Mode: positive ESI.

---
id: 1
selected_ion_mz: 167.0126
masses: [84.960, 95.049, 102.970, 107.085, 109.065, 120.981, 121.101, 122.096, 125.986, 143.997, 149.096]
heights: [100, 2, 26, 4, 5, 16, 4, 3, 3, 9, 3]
Reads as inorganic or metal-containing ion. Confidence 0.80. Retention time: 2.1 min.

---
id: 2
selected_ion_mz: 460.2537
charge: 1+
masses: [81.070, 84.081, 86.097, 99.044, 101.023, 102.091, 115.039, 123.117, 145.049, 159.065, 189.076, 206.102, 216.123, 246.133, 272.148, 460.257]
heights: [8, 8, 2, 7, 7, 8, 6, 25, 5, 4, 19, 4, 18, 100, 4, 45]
Ion C22H38NO9+, likely [M+H]+ of C22H37NO9; structure open. Confidence 0.87. Retention time: 2.1 min.
Structure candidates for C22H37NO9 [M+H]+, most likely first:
  COC(=O)CCC(=O)OC1CC(C)(C)N(CCOC(=O)CCC(=O)OCCO)C(C)(C)C1 (in silico) (20%)
  something else (80%)
Peak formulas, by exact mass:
  m/z 81.070 C6H9+
  m/z 84.081 C5H10N+
  m/z 99.044 C5H7O2+
  m/z 101.023 C4H5O3+
  m/z 102.091 C5H12NO+
  m/z 115.039 C5H7O3+
  m/z 123.117 C9H15+
  m/z 145.049 C6H9O4+
  m/z 159.065 C7H11O4+
  m/z 189.076 C8H13O5+
  m/z 216.123 C10H18NO4+
  m/z 246.133 C11H20NO5+
  m/z 460.257 precursor

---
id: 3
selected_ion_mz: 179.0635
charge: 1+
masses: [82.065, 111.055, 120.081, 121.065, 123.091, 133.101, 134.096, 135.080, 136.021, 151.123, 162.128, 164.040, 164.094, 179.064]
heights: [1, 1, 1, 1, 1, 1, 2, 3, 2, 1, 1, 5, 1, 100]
Tentatively N,N-dimethyl-1,3-benzothiazol-2-amine, CN(C)c1nc2ccccc2s1 (C9H10N2S, [M+H]+). Retention time: 2.1 min.

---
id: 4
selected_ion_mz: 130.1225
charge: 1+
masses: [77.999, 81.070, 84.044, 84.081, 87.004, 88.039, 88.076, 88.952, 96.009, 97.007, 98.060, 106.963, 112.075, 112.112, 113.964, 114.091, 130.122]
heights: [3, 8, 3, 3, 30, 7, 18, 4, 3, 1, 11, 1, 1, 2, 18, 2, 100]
Ion C7H16NO+, likely [M+H]+ of C7H15NO; structure open. Retention time: 2.2 min.

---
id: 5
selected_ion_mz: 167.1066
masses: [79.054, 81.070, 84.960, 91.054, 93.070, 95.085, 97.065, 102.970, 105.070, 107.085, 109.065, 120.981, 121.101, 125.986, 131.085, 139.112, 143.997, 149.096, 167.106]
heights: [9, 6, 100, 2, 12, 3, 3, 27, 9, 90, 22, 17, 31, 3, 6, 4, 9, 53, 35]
The ion is C10H15O2+. Possibly formed in the source. Confidence 1.00. Retention time: 2.2 min.
Peak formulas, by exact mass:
  m/z 79.054 C6H7+ loss of C4H8O2
  m/z 81.070 C6H9+ loss of C4H6O2
  m/z 93.070 C7H9+ loss of C3H6O2
  m/z 105.070 C8H9+ loss of C2H6O2
  m/z 107.085 C8H11+ loss of C2H4O2
  m/z 109.065 C7H9O+ loss of C3H6O
  m/z 121.101 C9H13+ loss of CH2O2
  m/z 131.085 C10H11+ loss of 2 H2O
  m/z 139.112 C9H15O+ loss of CO
  m/z 149.096 C10H13O+ loss of H2O
  m/z 167.106 precursor

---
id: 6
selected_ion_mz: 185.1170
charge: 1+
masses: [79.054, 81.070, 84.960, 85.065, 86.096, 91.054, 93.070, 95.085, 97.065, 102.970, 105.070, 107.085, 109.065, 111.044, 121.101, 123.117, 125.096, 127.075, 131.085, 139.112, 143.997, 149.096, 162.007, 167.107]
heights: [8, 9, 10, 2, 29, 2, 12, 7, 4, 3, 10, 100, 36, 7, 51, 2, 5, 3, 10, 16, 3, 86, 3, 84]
Neutral losses: H2O to 167.107, 2 H2O to 149.096, CH2O2 to 139.112, CH2O2 + H2O to 121.101. Small ions: 139.112 C9H15O+, 121.101 C9H13+, 111.044 C6H7O2+, 109.065 C7H9O+, 107.085 C8H11+, 95.085 C7H11+, 93.070 C7H9+, 81.070 C6H9+, 79.054 C6H7+. Retention time: 2.2 min.

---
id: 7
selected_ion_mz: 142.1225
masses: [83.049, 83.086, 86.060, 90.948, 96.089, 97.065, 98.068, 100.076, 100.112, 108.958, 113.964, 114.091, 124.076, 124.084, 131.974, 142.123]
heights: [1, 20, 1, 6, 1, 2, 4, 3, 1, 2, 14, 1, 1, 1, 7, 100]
The ion is C8H16NO+. Retention time: 2.2 min.

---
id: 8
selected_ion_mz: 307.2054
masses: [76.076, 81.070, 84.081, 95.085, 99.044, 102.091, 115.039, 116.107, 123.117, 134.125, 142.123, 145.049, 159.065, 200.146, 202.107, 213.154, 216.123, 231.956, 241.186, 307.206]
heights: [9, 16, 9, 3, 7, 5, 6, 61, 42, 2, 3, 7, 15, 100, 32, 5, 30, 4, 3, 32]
Small ions: 123.117 C9H15+, 116.107 C6H14NO+, 99.044 C5H7O2+, 84.081 C5H10N+, 81.070 C6H9+, 76.076 C3H10NO+. Retention time: 2.2 min.

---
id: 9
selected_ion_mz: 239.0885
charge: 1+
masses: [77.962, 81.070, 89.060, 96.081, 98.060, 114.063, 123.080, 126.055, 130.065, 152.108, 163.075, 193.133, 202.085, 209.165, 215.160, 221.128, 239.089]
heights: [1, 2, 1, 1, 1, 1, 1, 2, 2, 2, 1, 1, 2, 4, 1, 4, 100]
The ion is C10H16NaO5+. This ion alone may not settle the call. Retention time: 2.2 min.

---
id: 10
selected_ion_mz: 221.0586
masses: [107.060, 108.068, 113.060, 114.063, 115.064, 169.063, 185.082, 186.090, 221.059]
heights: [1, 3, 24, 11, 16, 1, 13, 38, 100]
Tentative composition C10H10ClN4+. Retention time: 2.3 min.

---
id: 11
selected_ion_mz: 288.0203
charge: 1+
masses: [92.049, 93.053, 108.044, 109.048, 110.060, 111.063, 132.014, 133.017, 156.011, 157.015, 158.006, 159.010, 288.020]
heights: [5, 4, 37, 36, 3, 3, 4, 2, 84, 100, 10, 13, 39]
Tentatively Cc1onc(NS(=O)(=O)c2ccc(N)cc2)c1Cl (C10H10ClN3O3S, [M+H]+). Confidence 0.65. Retention time: 2.3 min.
Structure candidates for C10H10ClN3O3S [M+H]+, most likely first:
  Cc1onc(NS(=O)(=O)c2ccc(N)cc2)c1Cl (65%)
  something else (35%)
Peak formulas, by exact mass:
  m/z 92.049 C6H6N+ loss of C4H5ClN2O3S
  m/z 108.044 C6H6NO+ loss of C4H5ClN2O2S
  m/z 156.011 C6H6NO2S+ loss of C4H5ClN2O
  m/z 159.010 C6H7O3S+ loss of C4H4ClN3
  m/z 288.020 precursor

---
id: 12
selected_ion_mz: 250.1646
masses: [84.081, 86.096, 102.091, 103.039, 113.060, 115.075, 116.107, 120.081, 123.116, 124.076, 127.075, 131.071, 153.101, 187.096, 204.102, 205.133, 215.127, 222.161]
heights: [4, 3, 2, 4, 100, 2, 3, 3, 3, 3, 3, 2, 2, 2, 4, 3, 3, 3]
Ion C11H24NO5+, likely [M+NH4]+ of C11H20O5; structure open. Confidence 0.79. Retention time: 2.3 min.
Peak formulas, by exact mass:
  m/z 113.060 C6H9O2+ loss of C5H15NO3

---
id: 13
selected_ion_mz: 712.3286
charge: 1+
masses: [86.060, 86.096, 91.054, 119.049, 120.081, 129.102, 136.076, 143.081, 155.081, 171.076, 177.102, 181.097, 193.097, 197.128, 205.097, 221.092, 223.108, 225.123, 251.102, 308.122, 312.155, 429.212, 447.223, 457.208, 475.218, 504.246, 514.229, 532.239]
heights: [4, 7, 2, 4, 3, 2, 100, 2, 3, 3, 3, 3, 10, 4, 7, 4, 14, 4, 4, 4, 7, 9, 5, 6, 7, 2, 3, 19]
Ion C34H46N7O10+, likely [M+H]+ of C34H45N7O10; structure open. Confidence 0.88. Retention time: 2.3 min.
Structure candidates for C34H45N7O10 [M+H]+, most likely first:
  CC(C)CC(NC(=O)C1CCC(=O)N1)C(=O)NC(CO)C(=O)NC(Cc1ccc(O)cc1)C(=O)NCC(=O)NC(Cc1ccc(O)cc1)C(N)=O (in silico) (11%)
  CCC(C)C(NC(=O)C1CCC(=O)N1)C(=O)NC(CO)C(=O)NC(Cc1ccc(O)cc1)C(=O)NCC(=O)NC(Cc1ccc(O)cc1)C(N)=O (in silico) (3%)
  something else (86%)
Peak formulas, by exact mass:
  m/z 86.096 C5H12N+
  m/z 136.076 C8H10NO+
  m/z 193.097 C10H13N2O2+
  m/z 197.128 C10H17N2O2+
  m/z 205.097 C11H13N2O2+
  m/z 223.108 C11H15N2O3+
  m/z 312.155 C14H22N3O5+
  m/z 475.218 C23H31N4O7+
  m/z 532.239 C25H34N5O8+ loss of C9H12N2O2

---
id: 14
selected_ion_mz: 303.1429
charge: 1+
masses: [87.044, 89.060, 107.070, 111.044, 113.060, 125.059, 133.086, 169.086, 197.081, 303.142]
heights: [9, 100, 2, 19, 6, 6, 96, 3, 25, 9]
Tentative composition C14H23O7+. Confidence 0.53. Retention time: 2.3 min.
Peak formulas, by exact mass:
  m/z 87.044 C4H7O2+
  m/z 89.060 C4H9O2+
  m/z 111.044 C6H7O2+ loss of C8H16O5
  m/z 113.060 C6H9O2+ loss of C8H14O5
  m/z 125.059 C7H9O2+ loss of C7H14O5
  m/z 133.086 C6H13O3+ loss of C8H10O4
  m/z 197.081 C10H13O4+ loss of C4H10O3
  m/z 303.142 precursor

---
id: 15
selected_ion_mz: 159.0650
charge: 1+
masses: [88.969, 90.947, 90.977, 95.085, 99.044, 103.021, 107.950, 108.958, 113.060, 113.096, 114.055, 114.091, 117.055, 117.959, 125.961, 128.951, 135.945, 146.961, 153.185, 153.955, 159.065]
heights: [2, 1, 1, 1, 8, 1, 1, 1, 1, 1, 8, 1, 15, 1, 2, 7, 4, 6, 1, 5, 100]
Tentative composition C7H11O4+. A better scan would help confirm this. Retention time: 2.4 min.

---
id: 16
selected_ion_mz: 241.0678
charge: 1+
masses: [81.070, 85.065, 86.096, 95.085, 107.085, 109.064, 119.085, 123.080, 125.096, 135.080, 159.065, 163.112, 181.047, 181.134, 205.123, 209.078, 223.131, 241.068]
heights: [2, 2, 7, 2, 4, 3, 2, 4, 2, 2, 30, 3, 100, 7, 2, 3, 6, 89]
[M+Na]+ of C9H14O6, probably triacetin, CC(=O)OCC(COC(C)=O)OC(C)=O. Class: Glycerolipids. Confidence 0.89. Retention time: 2.4 min.
Structure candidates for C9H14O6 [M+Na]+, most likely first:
  triacetin, CC(=O)OCC(COC(C)=O)OC(C)=O (89%)
  something else (11%)
Peak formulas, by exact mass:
  m/z 159.065 C7H11O4+ loss of C2H3NaO2
  m/z 181.047 C7H10NaO4+ loss of C2H4O2
  m/z 241.068 precursor

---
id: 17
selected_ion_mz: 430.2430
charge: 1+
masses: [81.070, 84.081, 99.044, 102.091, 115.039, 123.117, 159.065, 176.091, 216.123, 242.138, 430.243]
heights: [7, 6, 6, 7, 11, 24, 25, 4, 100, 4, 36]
[M+H]+ of C21H35NO8, probably COC(=O)CCC(=O)OCCN1C(C)(C)CC(OC(=O)CCC(=O)OC)CC1(C)C. Confidence 0.78. Retention time: 2.4 min.
Structure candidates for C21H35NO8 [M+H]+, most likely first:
  COC(=O)CCC(=O)OCCN1C(C)(C)CC(OC(=O)CCC(=O)OC)CC1(C)C (78%)
  something else (22%)
Peak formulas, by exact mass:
  m/z 81.070 C6H9+
  m/z 84.081 C5H10N+ tetrahydropyridinium (piperidine type)
  m/z 99.044 C5H7O2+
  m/z 102.091 C5H12NO+
  m/z 115.039 C5H7O3+ (piece *C(=O)CCC(=O)OC)
  m/z 123.117 C9H15+
  m/z 159.065 C7H11O4+ (piece *CCOC(=O)CCC(=O)OC)
  m/z 176.091 C7H14NO4+
  m/z 216.123 C10H18NO4+
  m/z 242.138 C12H20NO4+ loss of C9H16O4
  m/z 430.243 precursor

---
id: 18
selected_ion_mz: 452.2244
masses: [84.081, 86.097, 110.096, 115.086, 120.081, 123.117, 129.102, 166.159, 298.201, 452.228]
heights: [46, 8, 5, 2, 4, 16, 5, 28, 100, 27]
Tentatively COC(=O)CCC(=O)OCCN1C(C)(C)CC(OC(=O)CCC(=O)OC)CC1(C)C (C21H35NO8, [M+Na]+). Confidence 0.51. Retention time: 2.4 min.
Structure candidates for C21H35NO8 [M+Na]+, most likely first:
  COC(=O)CCC(=O)OCCN1C(C)(C)CC(OC(=O)CCC(=O)OC)CC1(C)C (51%)
  something else (49%)
Peak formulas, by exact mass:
  m/z 84.081 C5H10N+
  m/z 86.097 C5H12N+
  m/z 110.096 C7H12N+
  m/z 120.081 C8H10N+
  m/z 123.117 C9H15+
  m/z 166.159 C11H20N+
  m/z 298.201 C16H28NO4+ loss of C5H7NaO4
  m/z 452.228 precursor

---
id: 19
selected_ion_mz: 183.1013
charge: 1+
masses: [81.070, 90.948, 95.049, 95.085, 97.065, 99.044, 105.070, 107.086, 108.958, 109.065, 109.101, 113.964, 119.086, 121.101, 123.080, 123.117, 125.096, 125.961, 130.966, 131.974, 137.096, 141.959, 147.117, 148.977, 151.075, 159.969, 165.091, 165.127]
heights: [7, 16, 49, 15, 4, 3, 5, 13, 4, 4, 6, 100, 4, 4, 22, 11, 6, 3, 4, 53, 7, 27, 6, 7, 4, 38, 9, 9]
Tentative composition C10H15O3+. Possibly formed in the source. Much of the strong signal is not assigned to this ion. Retention time: 2.5 min.

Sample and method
Organism or sample type: Homo sapiens
MS platform: Q Exactive
Method: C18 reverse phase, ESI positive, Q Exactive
Extract: methanol-water (1:1)
Clinical group: no disease reported
Material: tooth powder
Study: phase2 1000 teeth
MassIVE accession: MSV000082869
